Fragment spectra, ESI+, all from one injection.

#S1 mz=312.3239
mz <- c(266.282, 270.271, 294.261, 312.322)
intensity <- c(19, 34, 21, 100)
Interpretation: Tentative composition C20H42NO+. This scan alone may not settle the call. Observed at 8.9 min.

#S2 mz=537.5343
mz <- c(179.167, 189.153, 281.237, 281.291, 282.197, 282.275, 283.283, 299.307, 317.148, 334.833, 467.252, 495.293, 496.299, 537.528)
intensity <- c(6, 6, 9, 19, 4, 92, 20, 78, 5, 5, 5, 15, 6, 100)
assignment <- c(NA, NA, NA, "C18H37N2+", NA, "C18H36NO+", NA, "C18H39N2O+", NA, NA, NA, NA, NA, "C34H69N2O2+ (precursor)")
Interpretation: [M+H]+ of C34H68N2O2; a weak lead is N-[2-(hexadecanoylamino)ethyl]hexadecanamide, CCCCCCCCCCCCCCCC(=O)NCCNC(=O)CCCCCCCCCCCCCCC or something close to it. Class: Fatty Acyls. Observed at 8.5 min.
Structure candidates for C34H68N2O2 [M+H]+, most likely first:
  N-[2-(hexadecanoylamino)ethyl]hexadecanamide, CCCCCCCCCCCCCCCC(=O)NCCNC(=O)CCCCCCCCCCCCCCC (0.65)
  not listed (0.35)

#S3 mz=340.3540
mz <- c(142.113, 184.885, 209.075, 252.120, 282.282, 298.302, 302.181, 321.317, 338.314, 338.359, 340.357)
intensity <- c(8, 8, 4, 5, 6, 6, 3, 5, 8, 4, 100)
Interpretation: The ion is C22H46NO+. This scan alone may not settle the call. Observed at 8.7 min.

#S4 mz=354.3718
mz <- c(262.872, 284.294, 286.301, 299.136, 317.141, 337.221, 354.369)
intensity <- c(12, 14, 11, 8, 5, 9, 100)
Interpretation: The ion is C23H48NO+. This scan alone may not settle the call. Observed at 9.5 min.

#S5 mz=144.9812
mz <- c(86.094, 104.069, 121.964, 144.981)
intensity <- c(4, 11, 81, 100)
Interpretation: Tentative composition C2H7ClO3P+. Observed at 8.6 min.

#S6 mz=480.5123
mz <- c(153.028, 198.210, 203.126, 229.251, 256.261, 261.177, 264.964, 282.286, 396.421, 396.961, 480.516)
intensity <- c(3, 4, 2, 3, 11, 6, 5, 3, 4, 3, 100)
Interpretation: Tentative composition C32H66NO+. Observed at 9.2 min.

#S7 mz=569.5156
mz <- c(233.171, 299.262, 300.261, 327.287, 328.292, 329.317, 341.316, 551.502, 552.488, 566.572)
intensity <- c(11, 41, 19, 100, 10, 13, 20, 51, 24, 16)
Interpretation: The ion is C35H69O5+. This scan alone may not settle the call. Observed at 9.3 min.

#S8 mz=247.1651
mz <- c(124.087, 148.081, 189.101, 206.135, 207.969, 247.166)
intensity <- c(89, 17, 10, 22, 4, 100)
assignment <- c("C6H10N3+ (C6H9N3 lost)", NA, NA, NA, NA, "C12H19N6+ (precursor)")
Interpretation: The ion is C12H19N6+. This scan alone may not settle the call. Observed at 8.8 min.

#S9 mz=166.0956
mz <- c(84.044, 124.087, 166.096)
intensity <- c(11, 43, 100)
assignment <- c("C4H6NO+ (C4H6N2 lost)", "C6H10N3+ (C2H2O lost)", "C8H12N3O+ (precursor)")
Interpretation: Ion C8H12N3O+, likely [M+H]+ of C8H11N3O; structure open. Class: Organonitrogen compounds. This scan alone may not settle the call. Observed at 9.7 min.

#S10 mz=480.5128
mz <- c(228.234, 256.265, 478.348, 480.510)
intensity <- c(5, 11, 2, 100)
assignment <- c(NA, "C16H34NO+", NA, "C32H66NO+ (precursor)")
Interpretation: Tentative composition C32H66NO+. Observed at 9.3 min.
Structure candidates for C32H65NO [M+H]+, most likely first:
  N-hexadecylhexadecanamide, CCCCCCCCCCCCCCCCNC(=O)CCCCCCCCCCCCCCC (0.37)
  N-octadecyltetradecanamide, CCCCCCCCCCCCCCCCCCNC(=O)CCCCCCCCCCCCC (0.08)
  2-ethyl-N-hexadecyltetradecanamide, CCCCCCCCCCCCCCCCNC(=O)C(CC)CCCCCCCCCCCC (0.05)
  not listed (0.50)

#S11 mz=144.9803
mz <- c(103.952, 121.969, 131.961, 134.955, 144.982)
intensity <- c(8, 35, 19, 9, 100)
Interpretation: Likely inorganic or metal-containing ion. Observed at 9.8 min.

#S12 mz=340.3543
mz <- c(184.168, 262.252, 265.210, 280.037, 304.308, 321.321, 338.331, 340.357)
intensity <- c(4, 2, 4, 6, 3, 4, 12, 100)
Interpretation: The ion is C22H46NO+. This scan alone may not settle the call. Observed at 8.6 min.

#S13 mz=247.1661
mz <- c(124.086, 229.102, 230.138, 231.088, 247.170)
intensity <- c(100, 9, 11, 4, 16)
assignment <- c("C6H10N3+ (C6H9N3 lost)", NA, "C12H16N5+ (NH3 lost)", NA, NA)
Interpretation: Tentative composition C12H19N6+. This scan alone may not settle the call. Observed at 9.8 min.

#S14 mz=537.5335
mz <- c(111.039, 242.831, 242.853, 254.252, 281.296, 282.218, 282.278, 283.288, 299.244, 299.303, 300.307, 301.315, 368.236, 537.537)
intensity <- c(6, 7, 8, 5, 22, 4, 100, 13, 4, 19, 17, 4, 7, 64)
assignment <- c(NA, NA, NA, NA, "C18H37N2+", NA, "C18H36NO+", NA, NA, "C18H39N2O+", NA, NA, NA, "C34H69N2O2+ (precursor)")
Interpretation: [M+H]+ of C34H68N2O2; a weak lead is N-[2-(hexadecanoylamino)ethyl]hexadecanamide, CCCCCCCCCCCCCCCC(=O)NCCNC(=O)CCCCCCCCCCCCCCC or something close to it. Class: Fatty Acyls. This scan alone may not settle the call. Observed at 8.5 min.
Structure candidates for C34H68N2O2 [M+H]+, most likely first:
  N-[2-(hexadecanoylamino)ethyl]hexadecanamide, CCCCCCCCCCCCCCCC(=O)NCCNC(=O)CCCCCCCCCCCCCCC (0.63)
  not listed (0.37)

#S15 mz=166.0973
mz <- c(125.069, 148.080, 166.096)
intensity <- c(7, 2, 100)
assignment <- c("C6H9N2O+ (C2H3N lost)", NA, "C8H12N3O+ (precursor)")
Interpretation: The ion is C8H12N3O+. This scan alone may not settle the call. Observed at 9.2 min.

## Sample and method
Species: Staphylococcus aureus
Mass spectrometer: maXis
Study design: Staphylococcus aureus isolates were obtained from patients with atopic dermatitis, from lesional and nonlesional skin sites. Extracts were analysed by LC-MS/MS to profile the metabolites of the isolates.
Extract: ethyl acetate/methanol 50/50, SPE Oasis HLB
Clinical group: atopic dermatitis
Material: bacterial isolate extract
Title: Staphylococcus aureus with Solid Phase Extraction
